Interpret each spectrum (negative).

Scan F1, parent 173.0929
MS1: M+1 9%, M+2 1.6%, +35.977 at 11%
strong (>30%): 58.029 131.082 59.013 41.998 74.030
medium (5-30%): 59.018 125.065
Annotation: Likely formula C7H14N2O3 ([M-H]-, ion C7H13N2O3-). Likely class: Carboxylic acids and derivatives. Retention time: 345 s.
Annotated peaks: 41.998 CNO-; 58.029 C2H4NO-; 59.013 C2H3O2-; 131.082 C5H11N2O2- loss of C2H2O

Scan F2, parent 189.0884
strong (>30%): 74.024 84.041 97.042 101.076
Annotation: Likely formula C7H14N2O4 ([M-H]-, ion C7H13N2O4-). Likely class: Carboxylic acids and derivatives. Retention time: 345 s.
Annotated peaks: 74.024 C2H4NO2-; 97.042 C4H5N2O- loss of C3H8O3

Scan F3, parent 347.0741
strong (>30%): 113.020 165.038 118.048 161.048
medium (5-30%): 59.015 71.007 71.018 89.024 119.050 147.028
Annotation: Tentative composition C11H20ClO10-. Another ion of the same compound would help confirm this. Much of the strong signal is not assigned to this ion. Retention time: 345 s.

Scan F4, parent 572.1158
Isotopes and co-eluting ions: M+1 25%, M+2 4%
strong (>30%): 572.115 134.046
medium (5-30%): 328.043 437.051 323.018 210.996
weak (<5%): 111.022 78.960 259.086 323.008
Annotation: Tentatively Nc1ncnc2c1ncn2C1OC(CO)C(OP(=O)(O)OCC2OC(n3ccc(=O)[nH]c3=O)C(O)C2O)C1O or a related isomer (C19H24N7O12P, [M-H]-). Retention time: 345 s.
Annotated peaks: 78.960 O3P-; 111.022 C2H8O3P-; 134.046 C4H8NO4-; 323.008 C12H8N2O7P-; 572.115 C19H23N7O12P- precursor
Candidates for C19H24N7O12P [M-H]-, with the chance of each: 0.21 Nc1ncnc2c1ncn2C1OC(CO)C(OP(=O)(O)OCC2OC(n3ccc(=O)[nH]c3=O)C(O)C2O)C1O; 0.12 Uridylyladenosine, Nc1ncnc2c1ncn2C1OC(COP(=O)(O)OC2C(CO)OC(n3ccc(=O)[nH]c3=O)C2O)C(O)C1O; 0.06 Nc1ncnc2c1ncn2C1OC(COP(=O)(O)OC2C(O)C(CO)OC2n2ccc(O)nc2=O)C(O)C1O; 0.61 none of these

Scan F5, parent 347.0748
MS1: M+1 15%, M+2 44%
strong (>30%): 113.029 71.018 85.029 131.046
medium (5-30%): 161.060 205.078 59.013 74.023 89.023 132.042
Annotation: The ion is C11H20ClO10-. Another ion of the same compound would help confirm this. Much of the strong signal is not assigned to this ion. Retention time: 346 s.

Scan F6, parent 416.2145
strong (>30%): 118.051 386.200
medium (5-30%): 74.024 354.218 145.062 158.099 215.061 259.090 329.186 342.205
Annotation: By mass alone: 118.051 C4H8NO3-, 74.024 C2H4NO2-. No confident formula. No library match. Retention time: 347 s.

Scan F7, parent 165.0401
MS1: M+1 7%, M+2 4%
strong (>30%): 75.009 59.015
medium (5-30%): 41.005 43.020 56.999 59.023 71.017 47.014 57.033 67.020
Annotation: Likely formula C5H10O6 ([M-H]-, ion C5H9O6-). This scan alone may not settle the call. Retention time: 347 s.
Annotated peaks: 43.020 C2H3O-; 47.014 CH3O2-; 56.999 C2HO2-; 57.033 C3H5O-; 67.020 C4H3O- loss of CH6O5; 75.009 C2H3O3- loss of C3H6O3
Candidates for C5H10O6 [M-H]-, with the chance of each: 0.24 Xylonic acid, O=C(O)C(O)C(O)C(O)CO; 0.76 none of these

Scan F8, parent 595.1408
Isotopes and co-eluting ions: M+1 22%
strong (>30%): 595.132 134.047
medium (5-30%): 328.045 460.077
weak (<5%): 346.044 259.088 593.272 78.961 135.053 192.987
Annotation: Tentative formulas, best first: C25H27N2O15- 0.31. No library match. Retention time: 348 s.

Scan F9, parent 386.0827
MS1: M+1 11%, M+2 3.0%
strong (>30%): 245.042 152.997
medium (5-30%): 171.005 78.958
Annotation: Tentative formulas, best first: C17H21ClNO5S- 0.10. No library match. Retention time: 349 s.

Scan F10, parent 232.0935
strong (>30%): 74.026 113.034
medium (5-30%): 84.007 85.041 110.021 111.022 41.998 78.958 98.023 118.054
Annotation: Tentative composition C8H14N3O5-. Likely class: Carboxylic acids and derivatives. Retention time: 352 s.
Annotated peaks: 41.998 CNO-; 74.026 C2H4NO2-; 85.041 C3H5N2O-

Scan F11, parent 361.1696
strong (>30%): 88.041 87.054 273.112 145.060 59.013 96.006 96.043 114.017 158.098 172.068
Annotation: By mass alone: 158.098 C11H12N-, 145.060 C5H9N2O3-, 88.041 C3H6NO2-, 59.013 C2H3O2-. No confident formula. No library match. Retention time: 352 s.

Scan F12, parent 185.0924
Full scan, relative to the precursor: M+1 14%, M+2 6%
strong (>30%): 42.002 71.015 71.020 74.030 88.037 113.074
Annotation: Tentative composition C8H13N2O3-. Much of the strong signal is not assigned to this ion. Retention time: 352 s.

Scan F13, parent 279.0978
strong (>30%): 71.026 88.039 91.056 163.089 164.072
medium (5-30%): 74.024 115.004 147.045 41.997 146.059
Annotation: [M-H]- of C13H16N2O5; probably H-phe-asp-oh, NC(Cc1ccccc1)C(=O)NC(CC(=O)O)C(=O)O or a near isomer. Likely class: Carboxylic acids and derivatives. Retention time: 353 s.
Annotated peaks: 71.026 C2H3N2O-; 74.024 C2H4NO2-; 88.039 C3H6NO2-; 91.056 C7H7-; 115.004 C4H3O4-; 147.045 C9H7O2-; 163.089 C9H11N2O-; 164.072 C9H10NO2-
Candidates for C13H16N2O5 [M-H]-, with the chance of each: 0.74 H-phe-asp-oh, NC(Cc1ccccc1)C(=O)NC(CC(=O)O)C(=O)O; 0.26 none of these

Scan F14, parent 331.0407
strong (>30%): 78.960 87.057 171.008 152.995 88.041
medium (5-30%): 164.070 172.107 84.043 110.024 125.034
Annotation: Tentative composition C9H16O11P-. This scan alone may not settle the call. The spectrum may be mixed. Retention time: 353 s.

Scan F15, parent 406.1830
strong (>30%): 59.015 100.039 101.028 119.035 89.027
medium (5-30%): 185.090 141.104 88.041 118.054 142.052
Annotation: Likely formula C16H29N3O9 ([M-H]-, ion C16H28N3O9-). This scan alone may not settle the call. Retention time: 353 s.
Annotated peaks: 88.041 C3H6NO2-; 100.039 C4H6NO2-; 119.035 C4H7O4-; 141.104 C7H13N2O-; 142.052 C6H8NO3-

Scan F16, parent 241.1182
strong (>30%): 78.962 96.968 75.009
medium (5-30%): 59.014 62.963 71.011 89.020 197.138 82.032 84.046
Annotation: By mass alone: 84.046 C4H6NO-, 75.009 C2H3O3-, 59.014 C2H3O2-. No confident formula. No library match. The spectrum may be mixed. Retention time: 353 s.

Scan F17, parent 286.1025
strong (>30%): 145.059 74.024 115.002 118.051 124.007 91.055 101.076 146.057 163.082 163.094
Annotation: By mass alone: 118.051 C4H8NO3-, 115.002 C4H3O4-, 74.024 C2H4NO2-. No confident formula. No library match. Retention time: 353 s.

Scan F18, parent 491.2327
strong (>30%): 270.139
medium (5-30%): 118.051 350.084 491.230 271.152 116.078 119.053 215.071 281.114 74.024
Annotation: By mass alone: 118.051 C4H8NO3-, 74.024 C2H4NO2-. No confident formula. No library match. The spectrum may be mixed. Retention time: 353 s.

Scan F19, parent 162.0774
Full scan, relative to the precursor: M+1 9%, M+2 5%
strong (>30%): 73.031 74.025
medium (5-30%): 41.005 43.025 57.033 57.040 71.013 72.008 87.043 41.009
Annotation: Tentative composition C6H12NO4-. Retention time: 354 s.

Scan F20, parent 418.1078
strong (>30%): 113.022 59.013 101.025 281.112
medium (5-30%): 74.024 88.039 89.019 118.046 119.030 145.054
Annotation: Tentative composition C14H25ClNO11-. This scan alone may not settle the call. Retention time: 354 s.
Annotated peaks: 59.013 C2H3O2-; 74.024 C2H4NO2-; 88.039 C3H6NO2-; 101.025 C4H5O3-

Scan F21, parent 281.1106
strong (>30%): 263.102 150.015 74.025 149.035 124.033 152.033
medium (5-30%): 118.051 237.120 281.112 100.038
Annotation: Precursor loses CO2 to 237.120. By mass alone: 118.051 C4H8NO3-, 74.025 C2H4NO2-. No confident formula. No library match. Retention time: 355 s.

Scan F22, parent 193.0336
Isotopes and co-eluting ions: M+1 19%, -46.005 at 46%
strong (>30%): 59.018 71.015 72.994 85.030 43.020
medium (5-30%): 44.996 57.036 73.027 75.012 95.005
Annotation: The ion is C6H9O7-. This scan alone may not settle the call. Retention time: 355 s.
Annotated peaks: 43.020 C2H3O-; 71.015 C3H3O2-; 72.994 C2HO3-; 85.030 C4H5O2-

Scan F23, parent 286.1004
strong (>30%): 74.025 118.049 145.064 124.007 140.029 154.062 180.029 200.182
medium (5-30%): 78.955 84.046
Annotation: By mass alone: 84.046 C4H6NO-, 74.025 C2H4NO2-. No confident formula. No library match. The spectrum may be mixed. Retention time: 355 s.

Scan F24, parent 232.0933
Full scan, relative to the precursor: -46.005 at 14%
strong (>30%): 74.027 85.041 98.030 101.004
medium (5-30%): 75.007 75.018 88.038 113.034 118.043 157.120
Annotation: By mass alone: 85.041 C3H5N2O-, 75.007 C2H3O3-. No confident formula. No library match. Retention time: 356 s.

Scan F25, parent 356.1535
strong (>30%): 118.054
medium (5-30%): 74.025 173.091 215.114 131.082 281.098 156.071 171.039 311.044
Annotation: By mass alone: 131.082 C5H11N2O2-, 74.025 C2H4NO2-. No confident formula. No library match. Retention time: 356 s.

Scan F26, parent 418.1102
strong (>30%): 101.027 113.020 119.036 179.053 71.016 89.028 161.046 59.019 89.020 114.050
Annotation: Tentative composition C14H25ClNO11-. Much of the strong signal is not assigned to this ion. Retention time: 356 s.

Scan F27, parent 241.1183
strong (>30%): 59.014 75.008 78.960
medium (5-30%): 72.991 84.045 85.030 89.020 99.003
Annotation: By mass alone: 85.030 C4H5O2-, 75.008 C2H3O3-, 59.014 C2H3O2-. No confident formula. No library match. Retention time: 357 s.

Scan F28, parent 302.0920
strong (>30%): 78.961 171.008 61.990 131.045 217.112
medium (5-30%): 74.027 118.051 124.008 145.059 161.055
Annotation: By mass alone: 118.051 C4H8NO3-. No confident formula. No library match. The spectrum may be mixed. Retention time: 357 s.

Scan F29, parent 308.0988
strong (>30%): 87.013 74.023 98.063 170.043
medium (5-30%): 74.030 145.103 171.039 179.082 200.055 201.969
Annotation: Tentatively N-acetylneuraminate, CC(=O)NC1C(O)CC(O)(C(=O)O)OC1C(O)C(O)CO (C11H19NO9, [M-H]-). Retention time: 359 s.

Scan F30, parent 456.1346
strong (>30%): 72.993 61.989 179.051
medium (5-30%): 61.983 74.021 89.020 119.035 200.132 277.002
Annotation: By mass alone: 72.993 C2HO3-. No confident formula. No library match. Retention time: 359 s.

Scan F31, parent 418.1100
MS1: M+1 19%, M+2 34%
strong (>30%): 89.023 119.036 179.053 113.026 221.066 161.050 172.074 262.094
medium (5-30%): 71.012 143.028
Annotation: The ion is C14H25ClNO11-. Likely class: Organooxygen compounds. Retention time: 361 s.
Annotated peaks: 119.036 C4H7O4-; 143.028 C7H8ClO-; 221.066 C8H13O7-; 262.094 C10H16NO7-

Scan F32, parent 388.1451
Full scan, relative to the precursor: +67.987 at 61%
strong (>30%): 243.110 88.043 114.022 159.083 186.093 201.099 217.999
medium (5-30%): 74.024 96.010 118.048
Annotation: By mass alone: 96.010 C4H2NO2-, 74.024 C2H4NO2-. No confident formula. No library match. Retention time: 361 s.

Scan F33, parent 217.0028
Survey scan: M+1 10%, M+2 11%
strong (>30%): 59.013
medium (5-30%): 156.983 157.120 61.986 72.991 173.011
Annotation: Precursor loses C2H4O2 to 156.983. By mass alone: 59.013 C2H3O2-. Tentative formulas, best first: C4H11O6P2- 0.43; C5H5N4O4S- 0.17. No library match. Retention time: 362 s.

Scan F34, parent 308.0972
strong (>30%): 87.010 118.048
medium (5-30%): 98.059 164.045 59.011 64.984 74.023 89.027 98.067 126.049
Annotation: Likely formula C11H19NO9 ([M-H]-, ion C11H18NO9-). Retention time: 363 s.

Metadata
Sample origin: Homo sapiens
MS platform: ABI Sciex 6600 TripleTOF
Strain: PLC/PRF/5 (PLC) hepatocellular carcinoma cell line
Material: Cultured cells
Genotype: wild type
Sample: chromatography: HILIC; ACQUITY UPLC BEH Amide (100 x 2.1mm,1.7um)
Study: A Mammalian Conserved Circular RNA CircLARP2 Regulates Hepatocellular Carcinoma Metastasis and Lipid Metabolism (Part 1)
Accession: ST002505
